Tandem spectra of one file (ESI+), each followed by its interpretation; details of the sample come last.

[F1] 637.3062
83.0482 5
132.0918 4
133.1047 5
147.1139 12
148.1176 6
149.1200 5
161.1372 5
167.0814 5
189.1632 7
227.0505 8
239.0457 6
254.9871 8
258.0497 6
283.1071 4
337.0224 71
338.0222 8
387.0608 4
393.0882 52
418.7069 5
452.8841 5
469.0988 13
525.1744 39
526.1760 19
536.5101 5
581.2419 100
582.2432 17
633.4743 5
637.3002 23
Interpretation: Losses from the precursor: C4H8 to 581.2419. Best ion formula, uncertain: C33H51O8P2+. Retention 6.5 min.
Chance of each structure for C33H50O8P2 [M+H]+: CC(C)(C)c1ccc(OP2(=O)OCC3(CO2)COP(=O)(Oc2ccc(C(C)(C)C)cc2C(C)(C)C)OC3)c(C(C)(C)C)c1, p=0.47; not listed, p=0.53

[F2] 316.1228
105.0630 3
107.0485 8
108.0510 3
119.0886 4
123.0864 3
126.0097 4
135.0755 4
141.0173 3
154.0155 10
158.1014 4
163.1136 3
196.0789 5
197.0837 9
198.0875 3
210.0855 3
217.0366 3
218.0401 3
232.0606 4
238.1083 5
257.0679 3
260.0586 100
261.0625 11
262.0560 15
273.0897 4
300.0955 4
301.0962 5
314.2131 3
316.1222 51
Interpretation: Losses from the precursor: C4H8 to 260.0586. Assigned ions: 260.0586 C13H11ClN3O+, 197.0837 C10H14ClN2+, 154.0155 C6H5ClN3+, 126.0097 C6H5ClN+, 107.0485 C7H7O+. Likely Bumetrizole, Cc1cc(-n2nc3ccc(Cl)cc3n2)c(O)c(C(C)(C)C)c1 (C17H18ClN3O, [M+H]+). Retention 7.2 min.
Chance of each structure for C17H18ClN3O [M+H]+: Bumetrizole, Cc1cc(-n2nc3ccc(Cl)cc3n2)c(O)c(C(C)(C)C)c1, p=0.84; not listed, p=0.16

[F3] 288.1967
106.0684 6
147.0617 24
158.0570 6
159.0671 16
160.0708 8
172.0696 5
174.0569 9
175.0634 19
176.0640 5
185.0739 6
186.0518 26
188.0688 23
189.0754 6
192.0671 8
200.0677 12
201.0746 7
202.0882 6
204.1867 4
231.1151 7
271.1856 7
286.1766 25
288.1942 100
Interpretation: Ion formula C18H26NO2+; adduct and structure open. This scan alone may not settle the call. Retention 7.4 min.

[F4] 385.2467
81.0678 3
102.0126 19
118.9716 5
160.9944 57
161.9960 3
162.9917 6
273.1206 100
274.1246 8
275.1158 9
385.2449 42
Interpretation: C19H37N4S2+; most likely C19H36N4S2 as [M+H]+. No structure assigned. Retention 7.5 min.
Chance of each structure for C19H36N4S2 [M+H]+: 4,6-bis(octylsulfanyl)-1,3,5-triazin-2-amine, CCCCCCCCSc1nc(N)nc(SCCCCCCCC)n1, p=0.23; 6-(dioctylamino)-1H-1,3,5-triazine-2,4-dithione, CCCCCCCCN(CCCCCCCC)c1nc(=S)[nH]c(=S)[nH]1, p=0.09; CCCCC(CC)CSc1nc(N)nc(SCC(CC)CCCC)n1 (in silico), p=0.07; 6-[bis(2-ethylhexyl)amino]-1H-1,3,5-triazine-2,4-dithione, CCCCC(CC)CN(CC(CC)CCCC)c1nc(=S)[nH]c(=S)[nH]1, p=0.03; not listed, p=0.58

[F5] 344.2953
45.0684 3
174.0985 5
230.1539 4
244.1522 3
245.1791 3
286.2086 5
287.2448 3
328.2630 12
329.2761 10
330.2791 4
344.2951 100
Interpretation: Best ion formula, uncertain: C23H38NO+. This scan alone may not settle the call. Retention 7.6 min.

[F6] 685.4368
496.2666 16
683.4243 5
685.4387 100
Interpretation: Tentatively Tris(2,4-di-tert-butylphenyl)phosphate, CC(C)(C)c1ccc(OP(=O)(Oc2ccc(C(C)(C)C)cc2C(C)(C)C)Oc2ccc(C(C)(C)C)cc2C(C)(C)C)c(C(C)(C)C)c1 or a related isomer (C42H63O4P, [M+Na]+). Another ion of the same compound would help confirm this. Retention 7.8 min.

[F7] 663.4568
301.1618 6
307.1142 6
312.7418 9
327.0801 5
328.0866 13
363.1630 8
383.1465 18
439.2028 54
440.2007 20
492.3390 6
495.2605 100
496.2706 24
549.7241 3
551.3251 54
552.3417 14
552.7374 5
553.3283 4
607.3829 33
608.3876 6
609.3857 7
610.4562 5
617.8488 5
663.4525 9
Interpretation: Likely Tris(2,4-di-tert-butylphenyl)phosphate, CC(C)(C)c1ccc(OP(=O)(Oc2ccc(C(C)(C)C)cc2C(C)(C)C)Oc2ccc(C(C)(C)C)cc2C(C)(C)C)c(C(C)(C)C)c1 (C42H63O4P, [M+H]+). Class: Organic phosphoric acids and derivatives. Retention 7.8 min.
Chance of each structure for C42H63O4P [M+H]+: Tris(2,4-di-tert-butylphenyl)phosphate, CC(C)(C)c1ccc(OP(=O)(Oc2ccc(C(C)(C)C)cc2C(C)(C)C)Oc2ccc(C(C)(C)C)cc2C(C)(C)C)c(C(C)(C)C)c1, p=0.81; not listed, p=0.19

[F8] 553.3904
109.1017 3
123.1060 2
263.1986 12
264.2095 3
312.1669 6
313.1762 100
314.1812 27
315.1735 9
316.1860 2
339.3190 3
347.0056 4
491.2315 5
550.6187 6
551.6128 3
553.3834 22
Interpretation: Best ion formula, uncertain: C30H58NaO5S+. Much of the strong signal is not assigned to this ion. Retention 7.9 min.

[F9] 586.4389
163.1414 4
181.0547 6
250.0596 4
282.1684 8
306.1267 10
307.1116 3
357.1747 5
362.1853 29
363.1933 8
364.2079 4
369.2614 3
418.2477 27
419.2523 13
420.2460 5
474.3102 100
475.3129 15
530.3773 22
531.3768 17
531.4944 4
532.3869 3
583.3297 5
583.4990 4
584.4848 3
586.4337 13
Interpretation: Losses from the precursor: C4H8 to 530.3773. C36H61NO3P+; most likely C36H60NO3P as [M+H]+. No structure assigned. Retention 8.4 min.
Chance of each structure for C36H60NO3P [M+H]+: CCCCN(CCCC)P(=O)(Oc1ccc(C(C)(C)C)cc1C(C)(C)C)Oc1ccc(C(C)(C)C)cc1C(C)(C)C (in silico), p=0.11; CC(C)(C)c1cc(C(C)(C)C)c(OP(N)(=O)Oc2c(C(C)(C)C)cc(C(C)(C)C)cc2C(C)(C)C)c(C(C)(C)C)c1 (in silico), p=0.03; not listed, p=0.86

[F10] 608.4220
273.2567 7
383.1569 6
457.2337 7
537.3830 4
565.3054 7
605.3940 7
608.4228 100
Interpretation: Best ion formula, uncertain: C36H60NNaO3P+. Another ion of the same compound would help confirm this. Retention 8.4 min.

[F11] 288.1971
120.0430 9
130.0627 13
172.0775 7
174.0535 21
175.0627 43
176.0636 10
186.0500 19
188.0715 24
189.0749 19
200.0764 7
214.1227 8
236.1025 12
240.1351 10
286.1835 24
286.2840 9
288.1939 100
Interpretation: Best ion formula, uncertain: C18H26NO2+. Retention 8.6 min.

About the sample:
Source: Pseudomonas aeruginosa
Acquired on: microTOF LC
Preparation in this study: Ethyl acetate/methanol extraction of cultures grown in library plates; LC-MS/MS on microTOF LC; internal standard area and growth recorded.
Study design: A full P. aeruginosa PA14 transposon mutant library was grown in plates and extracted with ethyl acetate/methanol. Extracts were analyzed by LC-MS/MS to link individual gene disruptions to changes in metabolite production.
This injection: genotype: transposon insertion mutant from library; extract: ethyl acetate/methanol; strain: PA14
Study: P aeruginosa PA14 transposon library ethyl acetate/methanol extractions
Tags: proteomics
MassIVE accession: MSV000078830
